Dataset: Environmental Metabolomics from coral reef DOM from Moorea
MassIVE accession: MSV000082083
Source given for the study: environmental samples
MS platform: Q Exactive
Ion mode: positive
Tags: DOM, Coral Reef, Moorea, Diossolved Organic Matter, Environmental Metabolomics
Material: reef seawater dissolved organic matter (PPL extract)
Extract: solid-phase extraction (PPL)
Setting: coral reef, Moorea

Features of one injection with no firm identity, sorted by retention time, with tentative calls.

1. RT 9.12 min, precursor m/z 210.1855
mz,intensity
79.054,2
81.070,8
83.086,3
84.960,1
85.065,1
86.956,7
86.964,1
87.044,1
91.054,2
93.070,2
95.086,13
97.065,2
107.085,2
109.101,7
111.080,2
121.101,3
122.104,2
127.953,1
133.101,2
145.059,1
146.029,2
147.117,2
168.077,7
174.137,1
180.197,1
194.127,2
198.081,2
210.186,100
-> By mass alone: 121.101 C9H13+, 111.080 C7H11O+, 109.101 C8H13+, 107.085 C8H11+, 97.065 C6H9O+, 95.086 C7H11+, 93.070 C7H9+, 85.065 C5H9O+, 83.086 C6H11+, 81.070 C6H9+, 79.054 C6H7+.

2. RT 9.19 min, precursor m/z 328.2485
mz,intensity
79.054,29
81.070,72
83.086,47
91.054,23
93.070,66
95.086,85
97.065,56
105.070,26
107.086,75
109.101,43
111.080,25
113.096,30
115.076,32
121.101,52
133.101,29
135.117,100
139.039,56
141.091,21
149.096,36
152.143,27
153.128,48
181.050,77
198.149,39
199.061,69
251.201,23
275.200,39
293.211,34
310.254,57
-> By mass alone: 153.128 C10H17O+, 152.143 C10H18N+, 141.091 C8H13O2+, 135.117 C10H15+, 121.101 C9H13+, 115.076 C6H11O2+, 113.096 C7H13O+, 111.080 C7H11O+, 109.101 C8H13+, 107.086 C8H11+, 105.070 C8H9+, 97.065 C6H9O+, 95.086 C7H11+, 93.070 C7H9+, 91.054 C7H7+, 83.086 C6H11+, 81.070 C6H9+, 79.054 C6H7+. Commonly read as 91.054 (benzyl or tropylium), though other structures fit.

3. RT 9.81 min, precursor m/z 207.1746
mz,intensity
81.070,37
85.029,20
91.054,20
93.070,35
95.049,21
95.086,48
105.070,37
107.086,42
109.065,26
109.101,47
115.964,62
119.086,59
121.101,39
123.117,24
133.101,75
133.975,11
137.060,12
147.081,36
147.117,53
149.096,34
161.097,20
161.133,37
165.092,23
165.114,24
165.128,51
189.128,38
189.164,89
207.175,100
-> By mass alone: 165.128 C11H17O+, 161.133 C12H17+, 149.096 C10H13O+, 147.117 C11H15+, 133.101 C10H13+, 123.117 C9H15+, 121.101 C9H13+, 119.086 C9H11+, 109.101 C8H13+, 109.065 C7H9O+, 107.086 C8H11+, 105.070 C8H9+, 95.086 C7H11+, 95.049 C6H7O+, 93.070 C7H9+, 91.054 C7H7+, 81.070 C6H9+. Commonly read as 91.054 (benzyl or tropylium), though other structures fit.

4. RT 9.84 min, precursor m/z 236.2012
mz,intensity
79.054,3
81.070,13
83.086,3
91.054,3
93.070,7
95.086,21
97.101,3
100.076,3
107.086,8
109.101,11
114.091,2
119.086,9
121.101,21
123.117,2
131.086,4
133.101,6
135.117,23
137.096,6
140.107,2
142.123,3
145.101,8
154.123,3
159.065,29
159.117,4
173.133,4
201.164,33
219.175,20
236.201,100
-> By mass alone: 154.123 C9H16NO+, 142.123 C8H16NO+, 140.107 C8H14NO+, 137.096 C9H13O+, 135.117 C10H15+, 133.101 C10H13+, 123.117 C9H15+, 121.101 C9H13+, 119.086 C9H11+, 114.091 C6H12NO+, 109.101 C8H13+, 107.086 C8H11+, 100.076 C5H10NO+, 97.101 C7H13+, 95.086 C7H11+, 93.070 C7H9+, 91.054 C7H7+, 83.086 C6H11+, 81.070 C6H9+, 79.054 C6H7+.

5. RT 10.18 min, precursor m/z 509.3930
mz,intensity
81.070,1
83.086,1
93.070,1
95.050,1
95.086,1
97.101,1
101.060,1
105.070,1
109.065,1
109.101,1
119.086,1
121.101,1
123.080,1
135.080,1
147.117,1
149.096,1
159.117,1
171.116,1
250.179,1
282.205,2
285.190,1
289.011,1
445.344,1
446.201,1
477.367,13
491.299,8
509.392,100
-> By mass alone: 159.117 C12H15+, 149.096 C10H13O+, 147.117 C11H15+, 135.080 C9H11O+, 121.101 C9H13+, 119.086 C9H11+, 109.101 C8H13+, 109.065 C7H9O+, 105.070 C8H9+, 101.060 C5H9O2+, 95.086 C7H11+, 95.050 C6H7O+, 93.070 C7H9+, 83.086 C6H11+, 81.070 C6H9+.

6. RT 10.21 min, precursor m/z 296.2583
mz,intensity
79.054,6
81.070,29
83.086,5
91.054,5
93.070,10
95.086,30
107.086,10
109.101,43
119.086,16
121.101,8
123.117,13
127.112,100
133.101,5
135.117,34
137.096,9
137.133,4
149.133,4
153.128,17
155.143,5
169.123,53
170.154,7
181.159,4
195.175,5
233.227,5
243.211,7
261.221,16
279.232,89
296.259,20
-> By mass alone: 170.154 C10H20NO+, 169.123 C10H17O2+, 155.143 C10H19O+, 153.128 C10H17O+, 137.096 C9H13O+, 135.117 C10H15+, 127.112 C8H15O+, 123.117 C9H15+, 121.101 C9H13+, 109.101 C8H13+, 107.086 C8H11+, 95.086 C7H11+, 93.070 C7H9+, 91.054 C7H7+, 83.086 C6H11+, 81.070 C6H9+, 79.054 C6H7+.

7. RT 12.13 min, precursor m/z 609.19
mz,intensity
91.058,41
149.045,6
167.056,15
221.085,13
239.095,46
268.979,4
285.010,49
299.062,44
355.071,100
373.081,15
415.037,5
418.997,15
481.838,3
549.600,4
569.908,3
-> Likely siloxane background ion. Estimated probability 0.95.

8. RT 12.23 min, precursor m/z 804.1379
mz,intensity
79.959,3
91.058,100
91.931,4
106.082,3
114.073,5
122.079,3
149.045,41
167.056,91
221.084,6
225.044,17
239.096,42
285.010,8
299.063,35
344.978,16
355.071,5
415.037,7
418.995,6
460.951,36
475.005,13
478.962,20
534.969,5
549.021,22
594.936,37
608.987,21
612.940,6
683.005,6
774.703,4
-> Likely siloxane background ion. Estimated probability 0.95.

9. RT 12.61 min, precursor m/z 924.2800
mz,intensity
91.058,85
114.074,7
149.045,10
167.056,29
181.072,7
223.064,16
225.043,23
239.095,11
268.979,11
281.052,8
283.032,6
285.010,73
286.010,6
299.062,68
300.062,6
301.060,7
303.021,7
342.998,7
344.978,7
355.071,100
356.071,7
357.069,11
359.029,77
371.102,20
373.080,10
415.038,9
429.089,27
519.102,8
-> Likely siloxane background ion. Estimated probability 0.95.
